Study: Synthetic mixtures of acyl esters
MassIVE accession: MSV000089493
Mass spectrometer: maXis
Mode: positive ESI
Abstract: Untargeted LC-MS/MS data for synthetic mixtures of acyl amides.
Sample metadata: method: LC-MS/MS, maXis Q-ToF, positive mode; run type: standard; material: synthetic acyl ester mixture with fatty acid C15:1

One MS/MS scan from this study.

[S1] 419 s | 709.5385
163.1460 = 2
207.1351 = 2
235.1342 = 2
265.1831 = 2
411.3201 = 2
412.3353 = 3
413.3340 = 4
455.3121 = 10 (C27H44NaO4+)
456.3110 = 3
469.3286 = 89 (C30H45O4+)
470.3299 = 22
471.3389 = 6
487.3383 = 7
488.3438 = 4
706.5604 = 2
707.4990 = 31
709.5373 = 100 (C43H74NaO6+ precursor)
Result: Likely formula C43H74O6 ([M+Na]+, ion C43H74NaO6+). Class: Steroids and steroid derivatives. Another ion of the same compound would help confirm this.
